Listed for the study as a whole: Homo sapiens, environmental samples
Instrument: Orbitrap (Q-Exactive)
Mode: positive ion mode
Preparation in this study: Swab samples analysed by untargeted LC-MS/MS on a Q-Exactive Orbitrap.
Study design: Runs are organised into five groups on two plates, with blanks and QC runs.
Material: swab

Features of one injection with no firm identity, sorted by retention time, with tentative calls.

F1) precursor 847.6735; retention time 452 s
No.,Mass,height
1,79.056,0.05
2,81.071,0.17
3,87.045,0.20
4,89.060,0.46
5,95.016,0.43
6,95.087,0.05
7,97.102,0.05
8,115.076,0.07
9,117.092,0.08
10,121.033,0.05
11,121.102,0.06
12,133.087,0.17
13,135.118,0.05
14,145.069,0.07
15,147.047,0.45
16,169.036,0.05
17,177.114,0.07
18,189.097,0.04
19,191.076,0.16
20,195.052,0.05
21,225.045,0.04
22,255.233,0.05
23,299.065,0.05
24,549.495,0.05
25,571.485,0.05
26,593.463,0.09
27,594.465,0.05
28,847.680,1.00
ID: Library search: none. No formula scored well. Small ions: 121.102 C9H13+, 89.060 C4H9O2+. Often a marker: 89.060 (polyethylene glycol unit); isomers are possible.

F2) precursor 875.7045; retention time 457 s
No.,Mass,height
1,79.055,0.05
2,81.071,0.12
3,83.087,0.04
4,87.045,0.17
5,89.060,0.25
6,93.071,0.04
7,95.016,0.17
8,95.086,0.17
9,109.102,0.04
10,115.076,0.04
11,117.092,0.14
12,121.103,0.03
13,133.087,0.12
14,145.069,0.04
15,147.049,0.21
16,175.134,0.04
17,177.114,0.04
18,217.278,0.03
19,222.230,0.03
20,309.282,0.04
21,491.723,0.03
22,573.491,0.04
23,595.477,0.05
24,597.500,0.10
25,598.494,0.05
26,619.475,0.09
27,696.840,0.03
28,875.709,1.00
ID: Ion formula probably C55H96NaO6+.

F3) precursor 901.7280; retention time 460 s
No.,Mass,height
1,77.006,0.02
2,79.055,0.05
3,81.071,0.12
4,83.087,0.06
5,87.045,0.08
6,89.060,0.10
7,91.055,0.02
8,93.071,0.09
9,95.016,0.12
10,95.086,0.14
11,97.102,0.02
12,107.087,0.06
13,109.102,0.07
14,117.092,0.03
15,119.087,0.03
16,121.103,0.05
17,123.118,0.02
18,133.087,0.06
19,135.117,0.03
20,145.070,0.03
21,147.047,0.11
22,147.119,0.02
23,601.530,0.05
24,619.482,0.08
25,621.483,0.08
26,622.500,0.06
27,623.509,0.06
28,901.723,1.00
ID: Composition C57H98NaO6+; not identified further. A better scan would help confirm this.

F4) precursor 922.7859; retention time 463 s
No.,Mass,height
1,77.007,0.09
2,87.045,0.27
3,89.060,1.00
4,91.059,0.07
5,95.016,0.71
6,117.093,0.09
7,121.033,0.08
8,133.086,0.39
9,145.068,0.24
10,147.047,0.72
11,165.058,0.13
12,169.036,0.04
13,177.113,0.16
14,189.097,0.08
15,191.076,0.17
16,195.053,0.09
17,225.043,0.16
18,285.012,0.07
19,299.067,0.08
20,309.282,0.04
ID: Ion formula probably C57H105NNaO6+. Another ion of the same compound would help confirm this.

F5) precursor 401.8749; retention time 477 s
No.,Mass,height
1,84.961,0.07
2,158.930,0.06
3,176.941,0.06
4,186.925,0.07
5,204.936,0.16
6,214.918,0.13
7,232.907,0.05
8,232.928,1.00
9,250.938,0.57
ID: Likely inorganic or metal-containing ion. Estimated probability 0.80.
